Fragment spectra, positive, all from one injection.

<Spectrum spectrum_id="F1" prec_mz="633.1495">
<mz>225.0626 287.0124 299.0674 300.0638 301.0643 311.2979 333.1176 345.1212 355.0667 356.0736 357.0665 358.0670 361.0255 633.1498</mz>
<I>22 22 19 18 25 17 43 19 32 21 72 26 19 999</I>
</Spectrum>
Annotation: Likely siloxane background ion. This scan alone may not settle the call. (p = 0.93). It comes off at 462 s.

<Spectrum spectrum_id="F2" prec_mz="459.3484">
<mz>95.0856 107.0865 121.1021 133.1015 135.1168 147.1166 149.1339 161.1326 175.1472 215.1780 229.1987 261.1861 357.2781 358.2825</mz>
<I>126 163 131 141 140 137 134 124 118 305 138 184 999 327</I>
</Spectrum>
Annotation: Tentative composition C29H47O4+. (p = 0.55). It comes off at 379 s.

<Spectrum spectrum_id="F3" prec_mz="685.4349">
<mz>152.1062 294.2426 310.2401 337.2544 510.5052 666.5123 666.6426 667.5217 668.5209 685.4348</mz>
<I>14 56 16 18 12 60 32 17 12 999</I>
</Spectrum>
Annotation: The ion is C42H63NaO4P+. This ion alone may not settle the call. It comes off at 475 s.

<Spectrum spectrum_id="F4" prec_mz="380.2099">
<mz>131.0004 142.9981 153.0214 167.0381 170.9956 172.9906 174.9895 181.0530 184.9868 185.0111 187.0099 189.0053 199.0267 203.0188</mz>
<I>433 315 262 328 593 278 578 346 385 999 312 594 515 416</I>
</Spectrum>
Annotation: Likely metal adduct ion. (p = 0.60). It comes off at 426 s.

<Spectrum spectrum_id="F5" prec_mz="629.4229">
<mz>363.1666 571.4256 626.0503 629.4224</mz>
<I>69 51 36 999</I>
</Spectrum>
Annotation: Tentative composition C32H62NaO10+. It comes off at 454 s.

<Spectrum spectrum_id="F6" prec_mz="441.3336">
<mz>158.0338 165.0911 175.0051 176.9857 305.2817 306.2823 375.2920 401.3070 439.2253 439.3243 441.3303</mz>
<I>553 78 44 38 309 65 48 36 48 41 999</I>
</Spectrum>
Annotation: Tentative composition C27H46NaO3+. This ion alone may not settle the call. (p = 0.73). It comes off at 417 s.

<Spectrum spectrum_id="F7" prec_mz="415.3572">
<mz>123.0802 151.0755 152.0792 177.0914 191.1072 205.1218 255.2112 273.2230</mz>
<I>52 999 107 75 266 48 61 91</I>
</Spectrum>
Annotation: Tentative composition C28H47O2+. (p = 0.87). It comes off at 436 s.
Chance of each structure for C28H46O2 [M+H]+: CC(C)=CCCC(C)CCCC(C)CCCC1(C)CCc2cc(O)c(C)c(C)c2O1 0.28 | CC(C)=CCCC(C)CCCC(C)CCCC1(C)CCc2c(C)c(O)cc(C)c2O1 0.13 | something else 0.59

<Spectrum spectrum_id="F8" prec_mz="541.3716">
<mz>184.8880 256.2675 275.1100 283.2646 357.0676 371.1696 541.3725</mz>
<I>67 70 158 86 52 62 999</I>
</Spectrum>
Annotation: Tentative composition C28H54NaO8+. This scan alone may not settle the call. (p = 0.70). It comes off at 456 s.

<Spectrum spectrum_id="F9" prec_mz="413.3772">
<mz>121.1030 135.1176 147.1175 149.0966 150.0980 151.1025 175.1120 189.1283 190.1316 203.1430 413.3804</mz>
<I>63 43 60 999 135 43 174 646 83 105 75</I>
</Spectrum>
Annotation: Tentatively alpha-Tocopherol, Cc1c(C)c2c(c(C)c1O)CCC(C)(CCCC(C)CCCC(C)CCCC(C)C)O2 or a related isomer (C29H50O2, [M+H-H2O]+). (p = 0.61). It comes off at 389 s.
Chance of each structure: alpha-Tocopherol, Cc1c(C)c2c(c(C)c1O)CCC(C)(CCCC(C)CCCC(C)CCCC(C)C)O2 as [M+H-H2O]+ 0.61 | 2,5,7,8-tetramethyl-2-(4,8,12-trimethyltridecyl)chromene, Cc1cc(C)c2c(c1C)OC(C)(CCCC(C)CCCC(C)CCCC(C)C)C=C2 as [M+H]+ (in silico) 0.04 | 2-hexadecyl-2,5,7,8-tetramethyl-3,4-dihydrochromen-6-ol, CCCCCCCCCCCCCCCCC1(C)CCc2c(C)c(O)c(C)c(C)c2O1 as [M+H-H2O]+ 0.03 | Cc1cc(C)c2c(c1C)OC(C)(CCCC(C)CCCC(C)CCCC(C)C)C(O)C2 as [M+H-H2O]+ 0.03 | Cc1c(C)c2c(c(C)c1O)CC(C)(CCCC(C)CCCC(C)CCCC(C)C)OC2 as [M+H-H2O]+ 0.03 | something else 0.26

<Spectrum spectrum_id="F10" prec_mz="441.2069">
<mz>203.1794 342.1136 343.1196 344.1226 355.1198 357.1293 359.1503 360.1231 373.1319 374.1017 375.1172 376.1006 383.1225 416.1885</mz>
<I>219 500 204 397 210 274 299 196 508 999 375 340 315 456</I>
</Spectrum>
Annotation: Likely metal adduct ion. (p = 0.50). It comes off at 369 s.

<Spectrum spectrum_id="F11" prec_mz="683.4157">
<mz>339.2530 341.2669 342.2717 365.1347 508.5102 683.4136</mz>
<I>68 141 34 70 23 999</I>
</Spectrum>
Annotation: Tentative composition C38H60NaO9+. (p = 0.61). It comes off at 404 s.

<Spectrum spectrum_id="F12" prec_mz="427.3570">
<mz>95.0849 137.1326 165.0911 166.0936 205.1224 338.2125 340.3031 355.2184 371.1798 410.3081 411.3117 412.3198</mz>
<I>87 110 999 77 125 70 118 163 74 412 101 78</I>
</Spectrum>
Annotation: Tentative composition C29H47O2+. (p = 0.81). It comes off at 346 s.

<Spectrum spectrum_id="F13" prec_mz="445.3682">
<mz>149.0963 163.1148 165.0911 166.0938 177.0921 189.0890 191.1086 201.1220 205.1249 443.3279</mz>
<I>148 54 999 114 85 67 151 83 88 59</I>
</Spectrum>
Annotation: C29H49O3+; most likely C29H48O3 as [M+H]+. No structure assigned. This scan alone may not settle the call. (p = 0.70). It comes off at 408 s.

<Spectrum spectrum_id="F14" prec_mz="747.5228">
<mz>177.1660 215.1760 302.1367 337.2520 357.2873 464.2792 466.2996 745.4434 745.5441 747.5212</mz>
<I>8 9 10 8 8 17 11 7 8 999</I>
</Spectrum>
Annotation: Tentative composition C38H76NaO12+. This scan alone may not settle the call. It comes off at 455 s.

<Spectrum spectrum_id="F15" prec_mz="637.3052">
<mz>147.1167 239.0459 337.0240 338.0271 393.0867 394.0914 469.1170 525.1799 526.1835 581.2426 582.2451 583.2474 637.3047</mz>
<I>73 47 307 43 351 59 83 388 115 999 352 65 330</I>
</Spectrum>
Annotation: Mass differences fit C4H8 to 581.2426. Tentative composition C33H51O8P2+. (p = 0.58). It comes off at 409 s.

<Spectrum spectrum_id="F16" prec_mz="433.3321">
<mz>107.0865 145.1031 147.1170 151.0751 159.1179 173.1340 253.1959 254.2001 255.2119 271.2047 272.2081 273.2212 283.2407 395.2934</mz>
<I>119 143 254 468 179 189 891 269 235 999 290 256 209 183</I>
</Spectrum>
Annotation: C27H45O4+; most likely C27H44O4 as [M+H]+. No structure assigned. (p = 0.90). It comes off at 326 s.
Chance of each structure for C27H44O4 [M+H]+: Gitogenin, CC1CCC2(OC1)OC1CC3C4CCC5CC(O)C(O)CC5(C)C4CCC3(C)C1C2C 0.39 | Rockogenin, CC1CCC2(OC1)OC1CC3C4CCC5CC(O)CCC5(C)C4CC(O)C3(C)C1C2C 0.07 | Chlorogenin, CC1CCC2(OC1)OC1CC3C4CC(O)C5CC(O)CCC5(C)C4CCC3(C)C1C2C 0.05 | 5beta-spirostan-1beta,3alpha-diol, CC1CCC2(OC1)OC1CC3C4CCC5CC(O)CC(O)C5(C)C4CCC3(C)C1C2C 0.04 | something else 0.45

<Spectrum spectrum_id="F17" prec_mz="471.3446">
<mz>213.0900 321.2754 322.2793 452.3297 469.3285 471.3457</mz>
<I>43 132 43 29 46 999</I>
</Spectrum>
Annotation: Tentative composition C28H48NaO4+. (p = 0.55). It comes off at 356 s.

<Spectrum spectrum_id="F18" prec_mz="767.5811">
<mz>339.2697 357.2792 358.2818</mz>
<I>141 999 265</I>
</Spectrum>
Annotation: Tentatively CC(CCC(=O)OC1CCC2(C)C(CCC3C2CC(O)C2(C)C(C(C)CCC(=O)O)CCC32)C1)C1CCC2C3CCC4CC(O)CCC4(C)C3CC(O)C12C or a related isomer (C48H78O7, [M+H]+). (p = 0.52). It comes off at 445 s.
Chance of each structure for C48H78O7 [M+H]+: CC(CCC(=O)OC1CCC2(C)C(C1)CC(O)C1C2CCC2(C)C(C(C)CCC(=O)O)CCC12)C1CCC2C3C(O)CC4CC(O)CCC4(C)C3CCC12C 0.12 | CC(CCC(=O)OC1CCC2(C)C(CCC3C2CC(O)C2(C)C(C(C)CCC(=O)O)CCC32)C1)C1CCC2C3CCC4CC(O)CCC4(C)C3CC(O)C12C 0.08 | CC(CCC(=O)O)C1CCC2C3C(O)CC4CC(OC(=O)CCC(C)C5CCC6C7CCC8CC(O)CCC8(C)C7CC(O)C56C)CCC4(C)C3CCC12C 0.03 | CC(CCC(=O)OC1CCC2(C)C(C1)CC(O)C1C2CCC2(C)C(C(C)CCC(=O)O)CCC12)C1CCC2C3CC(O)C4CC(O)CCC4(C)C3CCC12C 0.03 | CC(CCC(=O)OC1CC2CC(O)CCC2(C)C2CCC3(C)C(C(C)CCC(=O)O)CCC3C12)C1CCC2C3C(O)CC4CC(O)CCC4(C)C3CCC12C 0.03 | something else 0.71

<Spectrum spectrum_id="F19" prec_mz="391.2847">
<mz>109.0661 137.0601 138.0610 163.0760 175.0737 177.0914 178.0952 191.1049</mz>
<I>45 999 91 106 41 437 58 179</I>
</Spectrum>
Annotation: C24H39O4+; most likely C24H38O4 as [M+H]+. No structure assigned. (p = 0.79). It comes off at 344 s.
Chance of each structure for C24H38O4 [M+H]+: Cc1cc(O)cc2c1OC(C)(CCCC(C)CCCC(C)CCC(=O)O)CC2 (in silico) 0.10 | something else 0.90

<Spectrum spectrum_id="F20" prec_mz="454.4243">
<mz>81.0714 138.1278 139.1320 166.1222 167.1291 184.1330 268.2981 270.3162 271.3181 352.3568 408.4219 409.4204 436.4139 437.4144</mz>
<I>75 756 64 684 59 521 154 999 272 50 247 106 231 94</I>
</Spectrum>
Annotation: Mass differences fit H2O to 436.4139. Tentatively 10-(octadecylamino)-10-oxodecanoic acid, CCCCCCCCCCCCCCCCCCNC(=O)CCCCCCCCC(=O)O or a related isomer (C28H55NO3, [M+H]+). Class: Fatty Acyls. (p = 0.69). It comes off at 475 s.
Chance of each structure for C28H55NO3 [M+H]+: 10-(octadecylamino)-10-oxodecanoic acid, CCCCCCCCCCCCCCCCCCNC(=O)CCCCCCCCC(=O)O 0.69 | something else 0.31

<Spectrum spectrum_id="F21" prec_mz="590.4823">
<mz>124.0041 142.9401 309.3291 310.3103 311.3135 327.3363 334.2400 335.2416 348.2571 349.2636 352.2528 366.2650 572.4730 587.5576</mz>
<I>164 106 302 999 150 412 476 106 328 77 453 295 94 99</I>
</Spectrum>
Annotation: C33H68NO5S+; most likely C33H67NO5S as [M+H]+. No structure assigned. This scan alone may not settle the call. (p = 0.85). It comes off at 478 s.

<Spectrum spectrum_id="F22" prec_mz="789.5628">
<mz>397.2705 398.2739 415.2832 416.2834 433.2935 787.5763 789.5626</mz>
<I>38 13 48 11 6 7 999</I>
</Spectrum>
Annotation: Likely CC(CCC(=O)O)C1CCC2C3C(O)CC4CC(OC(=O)CCC(C)C5CCC6C7CCC8CC(O)CCC8(C)C7CC(O)C56C)CCC4(C)C3CCC12C or a close isomer (C48H78O7, [M+Na]+). Class: Steroids and steroid derivatives. This scan alone may not settle the call. (p = 0.77). It comes off at 460 s.
Chance of each structure for C48H78O7 [M+Na]+: CC(CCC(=O)O)C1CCC2C3C(O)CC4CC(OC(=O)CCC(C)C5CCC6C7CCC8CC(O)CCC8(C)C7CC(O)C56C)CCC4(C)C3CCC12C 0.13 | CC(CCC(=O)OC1CCC2(C)C(CCC3C2CC(O)C2(C)C(C(C)CCC(=O)O)CCC32)C1)C1CCC2C3CCC4CC(O)CCC4(C)C3CC(O)C12C 0.07 | CC(CCC(=O)OC1CCC2(C)C(C1)CC(O)C1C2CCC2(C)C(C(C)CCC(=O)O)CCC12)C1CCC2C3C(O)CC4CC(O)CCC4(C)C3CCC12C 0.05 | CC(CCC(=O)OC1CC2CC(O)CCC2(C)C2CCC3(C)C(C(C)CCC(=O)O)CCC3C12)C1CCC2C3C(O)CC4CC(O)CCC4(C)C3CCC12C 0.03 | something else 0.72

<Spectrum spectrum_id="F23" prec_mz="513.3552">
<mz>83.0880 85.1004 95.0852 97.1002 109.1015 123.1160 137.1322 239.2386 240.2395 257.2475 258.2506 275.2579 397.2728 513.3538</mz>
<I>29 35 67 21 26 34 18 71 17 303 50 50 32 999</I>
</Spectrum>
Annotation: Low-mass fragments fit 137.1322 C10H17+, 109.1015 C8H13+, 95.0852 C7H11+, 85.1004 C6H13+. Ranked ion formulas (unconfirmed): C27H49N2O7+, score 0.10. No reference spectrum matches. It comes off at 418 s.

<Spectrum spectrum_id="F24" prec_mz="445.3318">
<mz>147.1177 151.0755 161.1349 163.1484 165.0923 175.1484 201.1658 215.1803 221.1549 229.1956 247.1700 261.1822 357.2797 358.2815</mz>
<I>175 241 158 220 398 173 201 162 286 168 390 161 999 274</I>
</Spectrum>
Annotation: Tentatively CC(CCC(=O)OCC=CCO)C1CCC2C3CCC4CC(O)CCC4(C)C3CC(O)C12C (C28H46O5, [M+H-H2O]+). (p = 0.56). It comes off at 374 s.
Chance of each structure for C28H46O5 [M+H-H2O]+: CC(CCC(=O)OCC=CCO)C1CCC2C3CCC4CC(O)CCC4(C)C3CC(O)C12C 0.56 | CC(CCC(=O)OCC=CCO)C1CCC2C3C(O)CC4CC(O)CCC4(C)C3CCC12C 0.16 | something else 0.28

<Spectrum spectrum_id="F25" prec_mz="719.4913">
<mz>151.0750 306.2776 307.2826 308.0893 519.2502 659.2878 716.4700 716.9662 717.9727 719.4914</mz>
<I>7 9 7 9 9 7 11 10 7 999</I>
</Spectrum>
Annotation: The ion is C36H72NaO12+. This ion alone may not settle the call. It comes off at 413 s.

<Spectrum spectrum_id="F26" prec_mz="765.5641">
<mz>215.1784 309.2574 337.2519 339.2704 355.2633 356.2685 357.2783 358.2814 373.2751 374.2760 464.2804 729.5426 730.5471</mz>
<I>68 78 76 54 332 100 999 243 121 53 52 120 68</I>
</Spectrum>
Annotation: Mass differences fit 2 H2O to 729.5426. Tentative composition C48H77O7+. (p = 0.51). It comes off at 434 s.
Chance of each structure for C48H76O7 [M+H]+: CC(CCC(=O)OC1CCC2(C)C(CCC3C2CC(O)C2(C)C(C(C)CCC(=O)O)CCC32)C1)C1CCC2C3CCC4CC(O)CCC4(C)C3CC(=O)C12C 0.28 | something else 0.72

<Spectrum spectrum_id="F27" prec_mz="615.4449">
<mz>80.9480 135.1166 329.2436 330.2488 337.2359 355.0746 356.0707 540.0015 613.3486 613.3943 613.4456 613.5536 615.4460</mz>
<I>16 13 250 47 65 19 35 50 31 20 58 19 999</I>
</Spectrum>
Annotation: Likely siloxane background ion. This scan alone may not settle the call. (p = 0.93). It comes off at 459 s.

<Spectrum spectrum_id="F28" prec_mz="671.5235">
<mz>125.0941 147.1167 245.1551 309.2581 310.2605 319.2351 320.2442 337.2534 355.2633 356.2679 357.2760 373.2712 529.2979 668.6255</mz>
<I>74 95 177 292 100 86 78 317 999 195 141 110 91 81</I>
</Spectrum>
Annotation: C42H71O6+; most likely C42H70O6 as [M+H]+. No structure assigned. This scan alone may not settle the call. (p = 0.71). It comes off at 480 s.

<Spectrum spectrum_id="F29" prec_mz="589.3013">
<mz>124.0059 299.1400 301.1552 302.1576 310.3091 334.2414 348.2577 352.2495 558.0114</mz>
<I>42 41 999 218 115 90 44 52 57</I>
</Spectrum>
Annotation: C33H41N4O6+; most likely C33H40N4O6 as [M+H]+. No structure assigned. (p = 0.74). It comes off at 463 s.
Chance of each structure for C33H40N4O6 [M+H]+: CCC1=C(C)C(=Cc2[nH]c(Cc3[nH]c(C=C4NC(=O)C(CC)=C4C)c(C)c3CCC(=O)O)c(CCC(=O)O)c2C)NC1=O 0.25 | CCC1=C(C)C(=Cc2[nH]c(Cc3[nH]c(C=C4NC(=O)C(C)=C4CC)c(C)c3CCC(=O)O)c(CCC(=O)O)c2C)NC1=O 0.20 | CCC1=C(C)C(=O)N=C1Cc1[nH]c(Cc2[nH]c(CC3=NC(=O)C(C)=C3CC)c(C)c2CCC(=O)O)c(CCC(=O)O)c1C 0.06 | CCC1=C(C)C(=O)NC1=Cc1[nH]c(Cc2[nH]c(CC3=NC(=O)C(C)=C3CC)c(CCC(=O)O)c2C)c(C)c1CCC(=O)O 0.04 | something else 0.45
